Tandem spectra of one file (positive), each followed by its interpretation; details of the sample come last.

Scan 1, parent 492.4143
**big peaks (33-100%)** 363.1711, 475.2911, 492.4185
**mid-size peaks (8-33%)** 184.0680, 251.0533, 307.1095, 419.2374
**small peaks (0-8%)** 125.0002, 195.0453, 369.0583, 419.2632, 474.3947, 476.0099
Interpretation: Ion formula probably C27H59NO4P+. Some main peaks are unassigned, so the spectrum may be mixed. tR 258 s.

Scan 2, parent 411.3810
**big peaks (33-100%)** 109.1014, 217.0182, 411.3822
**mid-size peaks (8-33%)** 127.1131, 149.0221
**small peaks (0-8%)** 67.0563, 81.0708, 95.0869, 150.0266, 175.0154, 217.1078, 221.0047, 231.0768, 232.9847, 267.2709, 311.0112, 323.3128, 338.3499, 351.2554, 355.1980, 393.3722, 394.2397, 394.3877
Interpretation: Composition C26H51O3+; not identified further. Another ion of the same compound would help confirm this. tR 280 s.

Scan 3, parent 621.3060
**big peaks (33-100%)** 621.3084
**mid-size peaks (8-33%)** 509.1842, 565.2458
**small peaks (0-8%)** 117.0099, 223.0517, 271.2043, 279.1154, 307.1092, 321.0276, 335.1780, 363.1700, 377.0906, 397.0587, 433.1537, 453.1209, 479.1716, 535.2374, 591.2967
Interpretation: Likely formula C33H50O7P2 ([M+H]+, ion C33H51O7P2+). This scan alone may not settle the call. (p = 0.89). tR 299 s.
Peaks: 223.0517 = C11H12O3P+; 271.2043 = C19H27O+; 307.1092 = C16H20O4P+; 321.0276 = C11H15O7P2+; 377.0906 = C15H23O7P2+; 397.0587 = C17H19O7P2+; 433.1537 = C19H31O7P2+; 453.1209 = C21H27O7P2+; 479.1716 = C24H33O6P2+; 509.1842 = C25H35O7P2+; 535.2374 = C28H41O6P2+ loss of C5H10O; 565.2458 = C29H43O7P2+ loss of C4H8; 591.2967 = C32H49O6P2+ loss of CH2O; 621.3084 = C33H51O7P2+ precursor
Ranked candidates for C33H50O7P2 [M+H]+: CC(C)(C)c1ccc(OP2OCC3(CO2)COP(=O)(Oc2ccc(C(C)(C)C)cc2C(C)(C)C)OC3)c(C(C)(C)C)c1: 29%; CC(C)(C)c1ccc(OP2(=O)OCC3(CO2)COP(=O)(c2ccc(C(C)(C)C)cc2C(C)(C)C)OC3)c(C(C)(C)C)c1 (in silico): 3%; not listed: 68%

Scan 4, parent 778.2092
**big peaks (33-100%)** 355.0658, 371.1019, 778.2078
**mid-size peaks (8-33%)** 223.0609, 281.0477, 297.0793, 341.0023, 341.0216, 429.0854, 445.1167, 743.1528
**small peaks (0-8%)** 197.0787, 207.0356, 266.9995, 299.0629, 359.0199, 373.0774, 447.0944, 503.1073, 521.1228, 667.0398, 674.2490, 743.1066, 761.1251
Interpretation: Likely siloxane background ion. (p = 0.95). tR 266 s.

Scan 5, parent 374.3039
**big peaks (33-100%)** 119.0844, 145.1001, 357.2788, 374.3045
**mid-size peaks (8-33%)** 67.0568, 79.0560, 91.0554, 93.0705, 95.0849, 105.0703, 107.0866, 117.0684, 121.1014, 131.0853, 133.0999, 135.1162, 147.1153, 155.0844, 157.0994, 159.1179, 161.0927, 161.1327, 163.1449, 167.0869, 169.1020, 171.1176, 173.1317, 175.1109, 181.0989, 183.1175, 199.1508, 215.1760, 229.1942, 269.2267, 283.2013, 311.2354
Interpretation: Ion formula probably C24H40NO2+. (p = 0.69). tR 262 s.
Peaks: 93.0705 = C7H9+; 95.0849 = C7H11+; 105.0703 = C8H9+; 119.0844 = C9H11+; 121.1014 = C9H13+; 131.0853 = C10H11+; 135.1162 = C10H15+; 145.1001 = C11H13+; 155.0844 = C12H11+; 161.1327 = C12H17+; 169.1020 = C13H13+; 171.1176 = C13H15+; 173.1317 = C13H17+; 175.1109 = C12H15O+; 183.1175 = C14H15+; 229.1942 = C17H25+; 269.2267 = C20H29+; 311.2354 = C22H31O+ loss of C2H9NO; 357.2788 = C24H37O2+ loss of NH3; 374.3045 = C24H40NO2+ precursor

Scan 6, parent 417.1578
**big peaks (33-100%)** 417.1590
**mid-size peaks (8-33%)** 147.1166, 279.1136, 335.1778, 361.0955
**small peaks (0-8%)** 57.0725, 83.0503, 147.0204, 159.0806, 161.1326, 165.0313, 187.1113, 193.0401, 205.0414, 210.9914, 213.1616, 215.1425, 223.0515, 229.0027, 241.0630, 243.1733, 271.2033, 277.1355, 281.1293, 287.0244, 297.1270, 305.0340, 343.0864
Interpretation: Likely CC(C)(C)c1ccc(OP2OCC3(COP(O)OC3)CO2)c(C(C)(C)C)c1 (C19H30O6P2, [M+H]+). (p = 0.79). tR 282 s.
Peaks: 147.0204 = C5H8O3P+; 147.1166 = C11H15+; 159.0806 = C11H11O+; 161.1326 = C12H17+; 215.1425 = C15H19O+; 223.0515 = C11H12O3P+; 229.0027 = C5H11O6P2+ (*OP1OCC2(COP(O)OC2)CO1); 243.1733 = C17H23O+; 281.1293 = C15H22O3P+; 305.0340 = C11H15O6P2+; 335.1778 = C19H28O3P+ loss of H3O3P; 361.0955 = C15H23O6P2+ loss of C4H8; 417.1590 = C19H31O6P2+ precursor
Ranked candidates for C19H30O6P2 [M+H]+: CC(C)(C)c1ccc(OP2OCC3(COP(O)OC3)CO2)c(C(C)(C)C)c1: 79%; not listed: 21%

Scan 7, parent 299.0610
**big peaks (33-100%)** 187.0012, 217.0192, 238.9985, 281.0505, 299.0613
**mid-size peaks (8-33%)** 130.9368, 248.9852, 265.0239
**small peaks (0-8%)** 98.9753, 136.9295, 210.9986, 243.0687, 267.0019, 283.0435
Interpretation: Likely siloxane background ion. (p = 0.95). tR 270 s.

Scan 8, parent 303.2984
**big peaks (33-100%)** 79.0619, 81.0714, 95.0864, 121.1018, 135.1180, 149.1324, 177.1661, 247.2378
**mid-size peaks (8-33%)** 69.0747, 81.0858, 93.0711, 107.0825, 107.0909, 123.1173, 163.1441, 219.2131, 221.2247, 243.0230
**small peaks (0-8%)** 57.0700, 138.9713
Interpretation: Mass differences fit C4H8 to 247.2378. Fragments with one fitting formula: 95.0864 C7H11+. tR 275 s.

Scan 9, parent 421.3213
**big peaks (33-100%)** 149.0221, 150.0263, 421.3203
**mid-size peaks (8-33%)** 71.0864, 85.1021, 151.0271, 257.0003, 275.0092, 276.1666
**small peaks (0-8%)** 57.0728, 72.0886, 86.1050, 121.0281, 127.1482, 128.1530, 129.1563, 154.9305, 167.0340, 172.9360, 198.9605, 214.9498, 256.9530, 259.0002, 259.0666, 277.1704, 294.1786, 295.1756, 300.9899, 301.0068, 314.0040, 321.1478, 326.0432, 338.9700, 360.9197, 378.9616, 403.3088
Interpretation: Fragments with one fitting formula: 127.1482 C9H19+, 85.1021 C6H13+, 71.0864 C5H11+. tR 296 s.

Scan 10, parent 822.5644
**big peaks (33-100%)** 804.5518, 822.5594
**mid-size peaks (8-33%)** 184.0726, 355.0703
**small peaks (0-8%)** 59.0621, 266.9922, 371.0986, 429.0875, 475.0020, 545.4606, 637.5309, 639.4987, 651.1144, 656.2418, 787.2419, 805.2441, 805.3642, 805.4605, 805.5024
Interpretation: Likely formula C46H80NO9P ([M+H]+, ion C46H81NO9P+). Class: Glycerophospholipids. (p = 0.90). tR 267 s.
Peaks: 184.0726 = C5H15NO4P+; 804.5518 = C46H79NO8P+ loss of H2O; 822.5594 = C46H81NO9P+ precursor

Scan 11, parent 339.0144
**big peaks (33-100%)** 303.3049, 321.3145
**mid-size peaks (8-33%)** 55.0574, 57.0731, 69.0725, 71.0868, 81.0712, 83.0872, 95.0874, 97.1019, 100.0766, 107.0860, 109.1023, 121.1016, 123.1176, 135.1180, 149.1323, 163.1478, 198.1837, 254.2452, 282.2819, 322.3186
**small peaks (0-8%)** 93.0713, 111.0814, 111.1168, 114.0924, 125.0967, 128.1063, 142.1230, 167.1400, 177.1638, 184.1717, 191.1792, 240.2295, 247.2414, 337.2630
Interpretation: Fragments with one fitting formula: 125.0967 C8H13O+, 123.1176 C9H15+, 121.1016 C9H13+, 111.1168 C8H15+, 107.0860 C8H11+, 100.0766 C5H10NO+, 97.1019 C7H13+. tR 275 s.

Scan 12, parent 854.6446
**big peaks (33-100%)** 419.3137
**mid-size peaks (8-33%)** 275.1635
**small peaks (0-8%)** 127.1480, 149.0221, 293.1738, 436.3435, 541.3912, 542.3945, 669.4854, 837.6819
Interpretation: [2M+NH4]+ of C26H42O4; a weak lead is Diisononyl phthalate, CC(C)CCCCCCOC(=O)c1ccccc1C(=O)OCCCCCCC(C)C or something close to it. Class: Benzene and substituted derivatives. Another ion of the same compound would help confirm this. (p = 0.68). tR 300 s.
Peaks: 127.1480 = C9H19+; 275.1635 = C17H23O3+; 419.3137 = C26H43O4+

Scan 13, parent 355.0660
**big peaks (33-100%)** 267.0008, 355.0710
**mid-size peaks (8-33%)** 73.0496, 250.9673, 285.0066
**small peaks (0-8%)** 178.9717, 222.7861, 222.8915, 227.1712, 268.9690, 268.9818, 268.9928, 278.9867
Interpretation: Likely siloxane background ion. (p = 0.95). tR 292 s.

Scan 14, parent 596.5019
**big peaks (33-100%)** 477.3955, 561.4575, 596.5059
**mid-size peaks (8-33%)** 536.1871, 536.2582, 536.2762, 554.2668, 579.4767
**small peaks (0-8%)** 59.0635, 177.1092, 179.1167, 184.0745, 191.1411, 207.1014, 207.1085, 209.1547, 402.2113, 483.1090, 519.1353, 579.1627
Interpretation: Ion formula probably C32H70NO8+. This scan alone may not settle the call. tR 265 s.

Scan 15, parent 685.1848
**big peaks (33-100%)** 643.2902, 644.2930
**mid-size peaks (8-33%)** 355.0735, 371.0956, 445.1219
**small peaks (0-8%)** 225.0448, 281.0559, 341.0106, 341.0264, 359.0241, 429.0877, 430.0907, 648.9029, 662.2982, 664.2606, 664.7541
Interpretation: Likely siloxane background ion. This scan alone may not settle the call. (p = 0.93). tR 293 s.

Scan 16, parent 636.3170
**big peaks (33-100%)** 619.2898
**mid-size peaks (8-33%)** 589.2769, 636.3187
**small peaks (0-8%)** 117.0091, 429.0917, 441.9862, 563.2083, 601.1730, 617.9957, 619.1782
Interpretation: Ranked ion formulas (unconfirmed): C36H46NO9+ (score 0.10, explains 54%). tR 263 s.

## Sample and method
Run type: pooled QC
Method: positive ion mode
Title: Metabolomics Workbench ST000667 - GNPS - Diabetic Microvascular Plasma/Tissue Comparison
Repository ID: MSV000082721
